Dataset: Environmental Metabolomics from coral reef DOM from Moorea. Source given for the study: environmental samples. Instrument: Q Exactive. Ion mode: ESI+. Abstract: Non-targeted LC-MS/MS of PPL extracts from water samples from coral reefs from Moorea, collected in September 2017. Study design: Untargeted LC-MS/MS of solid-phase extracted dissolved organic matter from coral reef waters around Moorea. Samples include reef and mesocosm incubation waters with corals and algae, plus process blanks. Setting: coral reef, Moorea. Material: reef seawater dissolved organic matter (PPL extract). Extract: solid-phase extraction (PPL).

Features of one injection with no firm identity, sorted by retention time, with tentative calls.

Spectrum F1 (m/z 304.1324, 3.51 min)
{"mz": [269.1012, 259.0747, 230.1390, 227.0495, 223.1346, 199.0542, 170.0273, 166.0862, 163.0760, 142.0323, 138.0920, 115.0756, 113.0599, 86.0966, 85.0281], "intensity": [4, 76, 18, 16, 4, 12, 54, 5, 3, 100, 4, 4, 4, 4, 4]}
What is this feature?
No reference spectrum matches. Candidate ion formulas, none certain: C12H22N3O4S+ 0.50. Mass differences fit C2H7N to 259.0747.

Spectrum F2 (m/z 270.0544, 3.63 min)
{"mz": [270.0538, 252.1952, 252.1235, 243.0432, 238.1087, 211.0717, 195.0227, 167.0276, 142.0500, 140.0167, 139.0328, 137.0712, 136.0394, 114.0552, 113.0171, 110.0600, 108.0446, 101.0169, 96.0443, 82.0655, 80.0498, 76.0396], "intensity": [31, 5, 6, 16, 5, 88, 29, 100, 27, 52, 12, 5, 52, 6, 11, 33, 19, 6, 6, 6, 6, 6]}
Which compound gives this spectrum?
Ion C10H12N3O4S+, likely [M+H]+ of C10H11N3O4S; structure open. Class: Carboxylic acids and derivatives. (p = 0.72).
Fragment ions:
- 270.0538: precursor
- 243.0432: C9H11N2O4S+ loss of HCN
- 211.0717: C9H11N2O4+ loss of CHNS
- 195.0227: C8H7N2O2S+ loss of C2H5NO2
- 167.0276: C7H7N2OS+
- 142.0500: C6H8NO3+
- 140.0167: C6H6NOS+
- 139.0328: C6H7N2S+
- 137.0712: C7H9N2O+
- 136.0394: C7H6NO2+
- 114.0552: C5H8NO2+
- 113.0171: C4H5N2S+
- 110.0600: C6H8NO+
- 108.0446: C6H6NO+
- 101.0169: C3H5N2S+
- 96.0443: C5H6NO+
- 82.0655: C5H8N+
- 80.0498: C5H6N+
- 76.0396: C2H6NO2+

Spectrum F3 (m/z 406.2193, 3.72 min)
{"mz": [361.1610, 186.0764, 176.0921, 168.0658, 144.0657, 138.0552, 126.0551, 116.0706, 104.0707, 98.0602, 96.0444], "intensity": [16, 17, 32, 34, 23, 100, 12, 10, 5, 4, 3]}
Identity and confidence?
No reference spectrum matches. No formula scored well. Mass differences fit C2H7N to 361.1610. Small ions: 168.0658 C8H10NO3+, 144.0657 C6H10NO3+, 138.0552 C7H8NO2+, 126.0551 C6H8NO2+, 116.0706 C5H10NO2+.

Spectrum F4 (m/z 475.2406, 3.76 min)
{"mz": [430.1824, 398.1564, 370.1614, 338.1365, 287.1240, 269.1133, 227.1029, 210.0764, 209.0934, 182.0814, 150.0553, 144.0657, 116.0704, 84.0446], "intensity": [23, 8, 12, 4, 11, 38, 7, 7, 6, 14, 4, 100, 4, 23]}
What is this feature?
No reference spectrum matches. Candidate ion formulas, none certain: C20H35N4O9+ 0.35. Mass differences fit C2H7N to 430.1824. Small ions: 144.0657 C6H10NO3+, 84.0446 C4H6NO+. Commonly read as 84.0446 (glutamate or glutamine fragment), though other structures fit.

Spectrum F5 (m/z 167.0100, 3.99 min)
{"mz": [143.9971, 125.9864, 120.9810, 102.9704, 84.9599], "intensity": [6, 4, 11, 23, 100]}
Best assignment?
Likely calcium adduct ion: CaC3H8N2O2Na+. (p = 0.86)

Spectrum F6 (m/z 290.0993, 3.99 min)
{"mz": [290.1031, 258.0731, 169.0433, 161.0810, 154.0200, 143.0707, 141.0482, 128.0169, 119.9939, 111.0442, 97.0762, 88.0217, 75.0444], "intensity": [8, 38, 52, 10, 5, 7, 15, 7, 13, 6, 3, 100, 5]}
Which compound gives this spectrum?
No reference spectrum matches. Candidate ion formulas, none certain: C11H20N3O2S2+ 0.68. If right, neutral C11H19N3O2S2, [M+H]+. If C11H20N3O2S2+: assigned ions: 258.0731 C10H16N3OS2+, 169.0433 C7H9N2OS+, 141.0482 C6H9N2S+, 128.0169 C5H6NOS+, 119.9939 C3H6NS2+, 111.0442 C6H7O2+, 88.0217 C3H6NS+, 75.0444 C3H7O2+. Mass differences fit CH4O to 258.0731.

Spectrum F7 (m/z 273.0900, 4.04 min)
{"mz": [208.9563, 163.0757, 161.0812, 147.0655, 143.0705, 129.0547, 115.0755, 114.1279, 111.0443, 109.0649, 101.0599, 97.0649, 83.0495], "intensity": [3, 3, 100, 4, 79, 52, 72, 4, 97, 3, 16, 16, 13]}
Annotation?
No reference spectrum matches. Candidate ion formulas, none certain: C11H17N2O4S+ 0.16; C12H18O5P+ 0.08. Small ions: 161.0812 C7H13O4+, 143.0705 C7H11O3+, 129.0547 C6H9O3+, 115.0755 C6H11O2+, 111.0443 C6H7O2+, 101.0599 C5H9O2+, 97.0649 C6H9O+, 83.0495 C5H7O+.

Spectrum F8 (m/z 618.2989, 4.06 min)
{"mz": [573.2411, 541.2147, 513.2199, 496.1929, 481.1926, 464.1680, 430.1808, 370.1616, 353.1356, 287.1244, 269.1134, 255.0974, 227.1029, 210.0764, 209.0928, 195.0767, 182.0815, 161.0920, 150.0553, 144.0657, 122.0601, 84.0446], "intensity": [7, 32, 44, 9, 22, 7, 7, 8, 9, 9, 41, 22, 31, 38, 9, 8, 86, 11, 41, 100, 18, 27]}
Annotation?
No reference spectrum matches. Candidate ion formulas, none certain: C26H44N5O12+ 0.09. Small ions: 161.0920 C6H13N2O3+, 144.0657 C6H10NO3+, 122.0601 C7H8NO+, 84.0446 C4H6NO+. Commonly read as 84.0446 (glutamate or glutamine fragment), though other structures fit.
